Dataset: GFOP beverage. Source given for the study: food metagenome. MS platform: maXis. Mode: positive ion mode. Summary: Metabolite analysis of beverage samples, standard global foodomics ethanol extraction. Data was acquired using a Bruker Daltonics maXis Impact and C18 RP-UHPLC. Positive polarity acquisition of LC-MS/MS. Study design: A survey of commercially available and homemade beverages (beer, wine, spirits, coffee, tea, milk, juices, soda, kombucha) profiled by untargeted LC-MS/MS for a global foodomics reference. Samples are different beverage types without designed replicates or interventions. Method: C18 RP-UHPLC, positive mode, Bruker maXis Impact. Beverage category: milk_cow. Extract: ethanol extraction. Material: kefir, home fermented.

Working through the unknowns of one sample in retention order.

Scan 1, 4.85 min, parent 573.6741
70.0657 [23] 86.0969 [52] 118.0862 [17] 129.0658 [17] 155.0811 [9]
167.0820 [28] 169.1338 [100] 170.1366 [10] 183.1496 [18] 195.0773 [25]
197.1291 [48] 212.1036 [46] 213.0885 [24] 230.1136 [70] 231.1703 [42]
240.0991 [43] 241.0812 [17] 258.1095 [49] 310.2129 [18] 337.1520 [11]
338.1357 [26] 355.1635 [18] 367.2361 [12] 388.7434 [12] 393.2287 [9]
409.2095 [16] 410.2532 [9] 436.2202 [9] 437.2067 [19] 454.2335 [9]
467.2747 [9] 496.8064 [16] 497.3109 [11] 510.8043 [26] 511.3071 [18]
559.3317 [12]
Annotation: By mass alone: 118.0862 C5H12NO2+, 86.0969 C5H12N+, 70.0657 C4H8N+. Possible markers: 86.0969 (leucine or isoleucine immonium), 70.0657 (proline immonium). No confident formula. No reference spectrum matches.

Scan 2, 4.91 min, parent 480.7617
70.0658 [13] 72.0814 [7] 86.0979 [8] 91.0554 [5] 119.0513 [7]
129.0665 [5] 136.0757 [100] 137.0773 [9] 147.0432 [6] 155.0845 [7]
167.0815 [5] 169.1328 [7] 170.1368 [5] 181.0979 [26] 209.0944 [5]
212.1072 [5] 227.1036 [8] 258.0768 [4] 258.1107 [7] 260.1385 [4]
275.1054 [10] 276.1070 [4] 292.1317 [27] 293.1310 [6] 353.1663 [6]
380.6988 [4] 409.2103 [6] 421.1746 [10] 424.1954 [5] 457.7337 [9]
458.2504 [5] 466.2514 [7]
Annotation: By mass alone: 72.0814 C4H10N+, 70.0658 C4H8N+. No confident formula. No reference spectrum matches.

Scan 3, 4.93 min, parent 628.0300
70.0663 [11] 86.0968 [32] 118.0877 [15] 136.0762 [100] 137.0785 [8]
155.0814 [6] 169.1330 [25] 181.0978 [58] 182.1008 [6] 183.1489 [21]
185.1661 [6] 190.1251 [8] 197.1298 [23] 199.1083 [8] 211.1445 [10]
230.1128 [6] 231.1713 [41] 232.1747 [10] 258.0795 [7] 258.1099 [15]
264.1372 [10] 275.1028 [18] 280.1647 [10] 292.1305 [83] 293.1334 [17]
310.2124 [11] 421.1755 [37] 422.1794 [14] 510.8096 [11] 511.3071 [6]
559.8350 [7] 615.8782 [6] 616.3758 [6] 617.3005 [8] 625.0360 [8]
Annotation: By mass alone: 86.0968 C5H12N+, 70.0663 C4H8N+. Possible markers: 86.0968 (leucine or isoleucine immonium). No confident formula. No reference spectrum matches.

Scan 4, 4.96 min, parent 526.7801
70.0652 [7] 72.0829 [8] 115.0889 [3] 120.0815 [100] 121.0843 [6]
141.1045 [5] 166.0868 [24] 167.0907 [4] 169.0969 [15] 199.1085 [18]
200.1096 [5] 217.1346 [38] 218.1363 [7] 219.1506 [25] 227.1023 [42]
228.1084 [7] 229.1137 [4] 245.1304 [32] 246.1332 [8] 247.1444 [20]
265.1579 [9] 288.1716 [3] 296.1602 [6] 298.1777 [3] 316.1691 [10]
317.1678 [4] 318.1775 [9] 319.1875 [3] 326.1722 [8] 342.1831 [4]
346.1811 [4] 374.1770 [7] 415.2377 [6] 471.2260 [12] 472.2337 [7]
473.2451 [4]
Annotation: By mass alone: 120.0815 C8H10N+, 70.0652 C4H8N+. Possible markers: 120.0815 (phenylalanine immonium). No confident formula. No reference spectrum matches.

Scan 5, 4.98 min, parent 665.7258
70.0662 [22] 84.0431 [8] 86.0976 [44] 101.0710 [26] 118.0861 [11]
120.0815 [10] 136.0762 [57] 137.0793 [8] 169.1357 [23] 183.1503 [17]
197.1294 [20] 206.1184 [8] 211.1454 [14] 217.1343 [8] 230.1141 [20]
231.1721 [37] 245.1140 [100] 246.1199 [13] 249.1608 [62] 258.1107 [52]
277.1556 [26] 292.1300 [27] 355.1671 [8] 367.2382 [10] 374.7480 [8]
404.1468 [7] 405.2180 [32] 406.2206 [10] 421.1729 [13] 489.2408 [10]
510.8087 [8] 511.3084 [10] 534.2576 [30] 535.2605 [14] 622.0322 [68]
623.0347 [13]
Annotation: By mass alone: 120.0815 C8H10N+, 118.0861 C5H12NO2+, 101.0710 C4H9N2O+, 86.0976 C5H12N+, 70.0662 C4H8N+. Possible markers: 86.0976 (leucine or isoleucine immonium), 70.0662 (proline immonium). No confident formula. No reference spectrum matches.

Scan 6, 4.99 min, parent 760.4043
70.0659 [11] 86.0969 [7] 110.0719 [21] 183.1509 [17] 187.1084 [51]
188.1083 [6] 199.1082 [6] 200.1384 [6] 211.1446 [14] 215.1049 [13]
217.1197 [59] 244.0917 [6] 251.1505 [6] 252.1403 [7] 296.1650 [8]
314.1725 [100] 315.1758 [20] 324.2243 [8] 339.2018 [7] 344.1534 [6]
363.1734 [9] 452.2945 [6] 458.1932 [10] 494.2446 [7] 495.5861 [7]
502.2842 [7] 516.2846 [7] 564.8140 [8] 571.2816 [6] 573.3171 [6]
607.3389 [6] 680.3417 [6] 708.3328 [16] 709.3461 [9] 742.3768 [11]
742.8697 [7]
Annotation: By mass alone: 86.0969 C5H12N+, 70.0659 C4H8N+. No confident formula. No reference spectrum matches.

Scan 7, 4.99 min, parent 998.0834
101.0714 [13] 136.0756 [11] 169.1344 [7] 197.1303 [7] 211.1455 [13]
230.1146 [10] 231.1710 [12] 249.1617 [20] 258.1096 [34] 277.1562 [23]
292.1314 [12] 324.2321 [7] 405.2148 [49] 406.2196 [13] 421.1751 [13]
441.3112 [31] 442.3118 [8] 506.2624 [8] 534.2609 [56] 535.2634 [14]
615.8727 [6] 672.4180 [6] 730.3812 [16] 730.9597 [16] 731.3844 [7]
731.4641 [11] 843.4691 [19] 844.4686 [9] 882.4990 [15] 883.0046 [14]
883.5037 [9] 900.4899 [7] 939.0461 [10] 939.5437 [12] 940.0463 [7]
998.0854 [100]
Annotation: By mass alone: 169.1344 C9H17N2O+, 101.0714 C4H9N2O+. No confident formula. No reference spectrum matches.

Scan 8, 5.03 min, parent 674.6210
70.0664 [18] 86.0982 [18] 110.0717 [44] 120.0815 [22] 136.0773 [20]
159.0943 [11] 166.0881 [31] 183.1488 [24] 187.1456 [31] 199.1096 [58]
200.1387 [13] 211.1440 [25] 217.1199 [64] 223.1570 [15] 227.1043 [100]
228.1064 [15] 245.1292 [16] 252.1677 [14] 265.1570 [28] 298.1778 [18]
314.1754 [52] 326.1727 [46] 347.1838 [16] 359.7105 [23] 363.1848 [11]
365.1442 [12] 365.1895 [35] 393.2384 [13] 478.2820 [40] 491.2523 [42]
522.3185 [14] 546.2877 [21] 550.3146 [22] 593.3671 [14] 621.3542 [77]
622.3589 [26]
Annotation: By mass alone: 120.0815 C8H10N+, 70.0664 C4H8N+. Possible markers: 120.0815 (phenylalanine immonium), 70.0664 (proline immonium). No confident formula. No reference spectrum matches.
